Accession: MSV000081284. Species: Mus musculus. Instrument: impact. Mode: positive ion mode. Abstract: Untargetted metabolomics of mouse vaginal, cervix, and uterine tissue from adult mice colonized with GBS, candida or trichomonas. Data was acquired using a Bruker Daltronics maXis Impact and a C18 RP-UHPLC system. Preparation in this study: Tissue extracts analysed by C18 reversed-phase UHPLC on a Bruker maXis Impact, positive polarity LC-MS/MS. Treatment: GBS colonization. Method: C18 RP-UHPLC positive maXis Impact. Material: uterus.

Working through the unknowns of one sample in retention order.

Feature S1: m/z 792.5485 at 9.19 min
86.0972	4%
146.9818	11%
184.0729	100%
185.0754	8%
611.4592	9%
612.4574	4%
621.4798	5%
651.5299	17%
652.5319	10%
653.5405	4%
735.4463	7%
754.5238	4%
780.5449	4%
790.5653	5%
Ion formula C45H79NO8P+; adduct and structure open. This scan alone may not settle the call. (p = 0.92).
Fragment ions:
  86.0972 = C5H12N+
  184.0729 = C9H12O4+•

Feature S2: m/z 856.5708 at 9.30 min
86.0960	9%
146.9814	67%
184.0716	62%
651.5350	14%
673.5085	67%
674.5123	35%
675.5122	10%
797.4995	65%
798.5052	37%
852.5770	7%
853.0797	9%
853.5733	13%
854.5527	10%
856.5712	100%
Neutral losses: C3H9N to 797.4995. Low-mass fragments fit 86.0960 C5H12N+. Formula: undetermined. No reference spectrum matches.

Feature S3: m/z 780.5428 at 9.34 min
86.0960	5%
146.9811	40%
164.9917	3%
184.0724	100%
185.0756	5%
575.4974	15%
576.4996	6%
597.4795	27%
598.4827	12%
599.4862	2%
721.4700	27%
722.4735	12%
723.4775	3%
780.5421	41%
Neutral losses: C3H9N to 721.4700. Low-mass fragments fit 86.0960 C5H12N+. Formula: undetermined. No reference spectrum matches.

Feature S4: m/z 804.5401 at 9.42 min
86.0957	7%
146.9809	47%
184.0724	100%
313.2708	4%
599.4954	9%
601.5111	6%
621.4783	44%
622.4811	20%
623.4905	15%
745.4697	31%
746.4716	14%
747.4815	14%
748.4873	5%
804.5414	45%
Neutral losses: C3H9N to 745.4697. Low-mass fragments fit 86.0957 C5H12N+. Formula: undetermined. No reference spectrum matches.

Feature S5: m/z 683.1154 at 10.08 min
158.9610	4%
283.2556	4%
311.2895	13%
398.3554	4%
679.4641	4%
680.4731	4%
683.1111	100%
Likely inorganic or metal-containing ion. This scan alone may not settle the call. (p = 0.62)

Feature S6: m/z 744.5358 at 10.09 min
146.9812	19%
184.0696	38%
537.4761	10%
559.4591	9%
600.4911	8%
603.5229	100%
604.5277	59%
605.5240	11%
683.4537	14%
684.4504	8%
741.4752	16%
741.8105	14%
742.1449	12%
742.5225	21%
Neutral losses: C2H8NO4P to 603.5229. Formula: undetermined. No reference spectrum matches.

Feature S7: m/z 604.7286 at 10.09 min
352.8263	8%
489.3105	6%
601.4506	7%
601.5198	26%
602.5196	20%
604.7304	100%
Likely inorganic or metal-containing ion. (p = 0.80)

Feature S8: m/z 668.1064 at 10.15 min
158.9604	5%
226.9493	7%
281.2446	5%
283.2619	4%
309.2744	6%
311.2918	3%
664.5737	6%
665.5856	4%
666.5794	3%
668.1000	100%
Likely inorganic or metal-containing ion. This scan alone may not settle the call. (p = 0.78)
